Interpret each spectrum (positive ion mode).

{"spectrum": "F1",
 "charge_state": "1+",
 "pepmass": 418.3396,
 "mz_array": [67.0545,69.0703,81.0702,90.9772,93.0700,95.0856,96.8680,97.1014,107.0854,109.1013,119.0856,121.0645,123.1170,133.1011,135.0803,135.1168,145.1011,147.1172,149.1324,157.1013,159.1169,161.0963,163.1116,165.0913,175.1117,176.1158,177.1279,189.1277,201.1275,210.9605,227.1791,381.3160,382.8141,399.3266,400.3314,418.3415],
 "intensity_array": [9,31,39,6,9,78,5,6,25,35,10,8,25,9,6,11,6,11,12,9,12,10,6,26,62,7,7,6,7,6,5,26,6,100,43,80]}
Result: Ion C27H45O3+, likely [M+H]+ of C27H44O3; structure open. Class: Steroids and steroid derivatives. The selected precursor is its M+1 isotope peak. RT 370 s.

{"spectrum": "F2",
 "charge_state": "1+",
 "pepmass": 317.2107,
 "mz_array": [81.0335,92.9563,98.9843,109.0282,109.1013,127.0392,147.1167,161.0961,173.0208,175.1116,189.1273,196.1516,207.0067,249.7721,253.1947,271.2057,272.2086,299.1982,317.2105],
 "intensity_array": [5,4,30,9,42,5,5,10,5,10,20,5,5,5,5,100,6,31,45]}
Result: Losses from the precursor: CH2O2 to 271.2057. Ion C20H29O3+, likely [M+H]+ of C20H28O3; structure open. RT 371 s.
Ranked candidates for C20H28O3 [M+H]+: CC(C)C1=CCC2C(=CCC3C(C)(C(=O)O)CCCC23C)C1=O 9%; C=CC1(C)CC2CCC3C(C)(C(=O)O)CCCC3(C)C2=CC1=O 8%; 7-oxo-13-epi-pimara-8,15-dien-18-oic acid, C=CC1(C)CCC2=C(C1)C(=O)CC1C(C)(C(=O)O)CCCC21C 8%; Gibberellin A12 aldehyde, C=C1CC23CC1CCC2C1(C)CCCC(C)(C(=O)O)C1C3C=O 4%; CC(C)C1=CC2=CCC3C(C)(C(=O)O)CCCC3(C)C2CC1=O 4%; not listed 67%

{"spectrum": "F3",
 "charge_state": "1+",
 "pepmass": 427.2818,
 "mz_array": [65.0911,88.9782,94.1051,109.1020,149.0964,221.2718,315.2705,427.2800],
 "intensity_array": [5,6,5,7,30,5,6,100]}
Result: Low-mass fragments fit 149.0964 C10H13O+, 109.1020 C8H13+. RT 371 s.

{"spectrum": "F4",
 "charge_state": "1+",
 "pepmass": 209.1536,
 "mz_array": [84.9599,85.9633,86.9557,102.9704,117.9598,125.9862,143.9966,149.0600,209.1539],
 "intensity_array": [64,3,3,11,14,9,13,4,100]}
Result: The ion is C13H21O2+. This scan alone may not settle the call. Some main peaks are unassigned, so the spectrum may be mixed. RT 375 s.

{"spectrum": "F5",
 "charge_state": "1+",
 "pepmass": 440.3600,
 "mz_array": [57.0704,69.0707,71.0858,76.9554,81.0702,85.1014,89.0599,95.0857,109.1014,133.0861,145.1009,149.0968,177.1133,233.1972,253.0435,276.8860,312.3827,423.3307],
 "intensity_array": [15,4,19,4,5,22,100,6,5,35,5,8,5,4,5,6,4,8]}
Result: [M+NH4]+ of C22H46O7; a weak lead is CCCCCCCCCCOCCOCCOCCOCCOCCOCCO or something close to it. Class: Organooxygen compounds. RT 377 s.
Ranked candidates for C22H46O7 [M+NH4]+: CCCCCCCCCCOCCOCCOCCOCCOCCOCCO 60%; CC(C)CCCCCCCOCCOCCOCCOCCOCCOCCO 6%; not listed 34%

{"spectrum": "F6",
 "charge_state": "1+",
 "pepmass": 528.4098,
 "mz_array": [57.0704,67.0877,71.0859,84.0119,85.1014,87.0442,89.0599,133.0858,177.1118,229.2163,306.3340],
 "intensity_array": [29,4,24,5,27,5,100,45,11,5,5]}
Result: Fragment formulas: 133.0858 C6H13O3+, 89.0599 C4H9O2+. Likely CCCCCCCCCCOCCOCCOCCOCCOCCOCCOCCOCCO or a close isomer (C26H54O9, [M+NH4]+). Class: Organooxygen compounds. RT 378 s.
Ranked candidates for C26H54O9 [M+NH4]+: CCCCCCCCCCOCCOCCOCCOCCOCCOCCOCCOCCO 70%; not listed 30%

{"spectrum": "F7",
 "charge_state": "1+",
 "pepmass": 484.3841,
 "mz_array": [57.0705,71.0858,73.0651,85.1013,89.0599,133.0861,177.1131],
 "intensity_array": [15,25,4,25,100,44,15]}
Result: Fragment formulas: 133.0861 C6H13O3+, 89.0599 C4H9O2+, 85.1013 C6H13+, 71.0858 C5H11+. [M+NH4]+ of C24H50O8; a weak lead is CCCCCCCCCCOCCOCCOCCOCCOCCOCCOCCO or something close to it. Class: Organooxygen compounds. RT 378 s.
Ranked candidates for C24H50O8 [M+NH4]+: CCCCCCCCCCOCCOCCOCCOCCOCCOCCOCCO 66%; not listed 34%

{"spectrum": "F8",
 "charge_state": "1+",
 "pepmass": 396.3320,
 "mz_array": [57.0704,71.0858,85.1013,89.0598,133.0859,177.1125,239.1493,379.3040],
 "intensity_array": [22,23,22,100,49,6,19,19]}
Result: [M+NH4]+ of C20H42O6; a weak lead is 2-[2-[2-[2-(2-decoxyethoxy)ethoxy]ethoxy]ethoxy]ethanol, CCCCCCCCCCOCCOCCOCCOCCOCCO or something close to it. Class: Organooxygen compounds. RT 378 s.
Ranked candidates for C20H42O6 [M+NH4]+: 2-[2-[2-[2-(2-decoxyethoxy)ethoxy]ethoxy]ethoxy]ethanol, CCCCCCCCCCOCCOCCOCCOCCOCCO 52%; CCCCC(C)CCCCOCCOCCOCCOCCOCCO 6%; CCCCCCC(C)CCOCCOCCOCCOCCOCCO 5%; CC(C)CCCCCCCOCCOCCOCCOCCOCCO 4%; CCCCCC(C)CCCOCCOCCOCCOCCOCCO 4%; not listed 29%

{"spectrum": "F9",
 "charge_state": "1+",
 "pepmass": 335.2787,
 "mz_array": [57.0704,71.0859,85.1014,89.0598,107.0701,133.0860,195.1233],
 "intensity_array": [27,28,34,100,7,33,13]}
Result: [M+H]+ of C18H38O5; a weak lead is 2-[2-[2-(2-decoxyethoxy)ethoxy]ethoxy]ethanol, CCCCCCCCCCOCCOCCOCCOCCO or something close to it. Class: Organooxygen compounds. RT 378 s.
Ranked candidates for C18H38O5 [M+H]+: 2-[2-[2-(2-decoxyethoxy)ethoxy]ethoxy]ethanol, CCCCCCCCCCOCCOCCOCCOCCO 70%; not listed 30%

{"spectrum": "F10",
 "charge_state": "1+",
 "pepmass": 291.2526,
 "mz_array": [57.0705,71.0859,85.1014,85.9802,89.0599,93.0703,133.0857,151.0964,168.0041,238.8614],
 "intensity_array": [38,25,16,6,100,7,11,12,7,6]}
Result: Fragments: 71.0859 C5H11+, 57.0705 C4H9+. Likely 2-[2-(2-decoxyethoxy)ethoxy]ethanol, CCCCCCCCCCOCCOCCOCCO or a close isomer (C16H34O4, [M+H]+). RT 379 s.
Ranked candidates for C16H34O4 [M+H]+: 2-[2-(2-decoxyethoxy)ethoxy]ethanol, CCCCCCCCCCOCCOCCOCCO 72%; not listed 28%

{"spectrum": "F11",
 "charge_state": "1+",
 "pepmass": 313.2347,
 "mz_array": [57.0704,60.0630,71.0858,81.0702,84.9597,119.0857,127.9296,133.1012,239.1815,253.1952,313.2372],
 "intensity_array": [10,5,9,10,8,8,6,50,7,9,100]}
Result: [M+Na]+ of C16H34O4; a weak lead is 2-[2-(2-decoxyethoxy)ethoxy]ethanol, CCCCCCCCCCOCCOCCOCCO or something close to it. Class: Organooxygen compounds. This ion alone may not settle the call. RT 379 s.

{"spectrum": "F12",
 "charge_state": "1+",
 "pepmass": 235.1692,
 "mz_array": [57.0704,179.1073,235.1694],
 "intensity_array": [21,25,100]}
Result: Losses from the precursor: C4H8 to 179.1073. Assigned ions: 179.1073 C11H15O2+, 57.0704 C4H9+. [M+H]+ of C15H22O2, probably 3,5-Ditert-butyl-4-hydroxybenzaldehyde, CC(C)(C)c1cc(C=O)cc(C(C)(C)C)c1O. RT 380 s.
Ranked candidates for C15H22O2 [M+H]+: 3,5-Ditert-butyl-4-hydroxybenzaldehyde, CC(C)(C)c1cc(C=O)cc(C(C)(C)C)c1O 88%; 3,5-Di-tert-butylsalicylaldehyde, CC(C)(C)c1cc(C=O)c(O)c(C(C)(C)C)c1 6%; not listed 6%

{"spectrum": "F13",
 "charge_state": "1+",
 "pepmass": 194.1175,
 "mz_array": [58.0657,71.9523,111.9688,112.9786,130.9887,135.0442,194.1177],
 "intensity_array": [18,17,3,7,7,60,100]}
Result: Losses from the precursor: C3H9N to 135.0442. Assigned ions: 135.0442 C8H7O2+, 58.0657 C3H8N+. Ion C11H16NO2+, likely [M]+ of C11H16NO2; structure open. RT 380 s.
Ranked candidates for C11H16NO2 [M]+: (4-carboxyphenyl)methyl-trimethylazanium, C[N+](C)(C)Cc1ccc(C(=O)O)cc1 48%; (3-carboxyphenyl)methyl-trimethylazanium, C[N+](C)(C)Cc1cccc(C(=O)O)c1 3%; not listed 49%

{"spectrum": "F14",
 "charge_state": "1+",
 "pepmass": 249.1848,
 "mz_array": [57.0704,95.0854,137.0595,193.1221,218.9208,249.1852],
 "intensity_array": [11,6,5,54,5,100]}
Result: Losses from the precursor: C4H8 to 193.1221. [M+H]+ of C16H24O2, probably 3',5'-Bis(tert-butyl)-4'-hydroxyacetophenone, CC(=O)c1cc(C(C)(C)C)c(O)c(C(C)(C)C)c1. RT 382 s.
Ranked candidates for C16H24O2 [M+H]+: 3',5'-Bis(tert-butyl)-4'-hydroxyacetophenone, CC(=O)c1cc(C(C)(C)C)c(O)c(C(C)(C)C)c1 75%; 1-(3,5-ditert-butyl-2-hydroxyphenyl)ethanone, CC(=O)c1cc(C(C)(C)C)cc(C(C)(C)C)c1O 3%; 7-tert-butyl-2,2,8-trimethyl-3,4-dihydrochromen-6-ol, Cc1c2c(cc(O)c1C(C)(C)C)CCC(C)(C)O2 3%; not listed 19%

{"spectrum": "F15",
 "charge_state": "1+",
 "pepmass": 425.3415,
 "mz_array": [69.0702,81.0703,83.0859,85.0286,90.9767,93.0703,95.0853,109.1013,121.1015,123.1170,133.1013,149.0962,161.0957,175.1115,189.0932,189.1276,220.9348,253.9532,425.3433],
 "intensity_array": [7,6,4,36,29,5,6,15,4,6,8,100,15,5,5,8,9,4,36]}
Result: Ion C29H45O2+, likely [M+H]+ of C29H44O2; structure open. RT 382 s.
Ranked candidates for C29H44O2 [M+H]+: alpha-Tocotrienol, CC(C)=CCCC(C)=CCCC(C)=CCCC1(C)CCc2c(C)c(O)c(C)c(C)c2O1 45%; CC(=CCCC(C)=CCCC(C)=CCCC1(C)CCc2c(C)cc(C)c(C)c2O1)CO (in silico) 3%; not listed 52%

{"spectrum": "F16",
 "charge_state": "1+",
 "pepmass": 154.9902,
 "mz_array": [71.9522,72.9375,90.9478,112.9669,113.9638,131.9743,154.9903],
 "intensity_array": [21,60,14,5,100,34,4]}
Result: Reads as inorganic or metal-containing ion. RT 382 s.

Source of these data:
Organism or sample type: Rattus norvegicus
Instrument: Q Exactive
Preparation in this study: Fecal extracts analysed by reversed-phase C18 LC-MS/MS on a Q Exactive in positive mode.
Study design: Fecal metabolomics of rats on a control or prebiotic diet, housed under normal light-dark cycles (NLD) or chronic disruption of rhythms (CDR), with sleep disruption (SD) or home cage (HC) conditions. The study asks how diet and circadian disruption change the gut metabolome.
Run details: material: feces; treatment: control diet; setting: normal light-dark cycle
Data set: ONR Primary - Rat - fecal
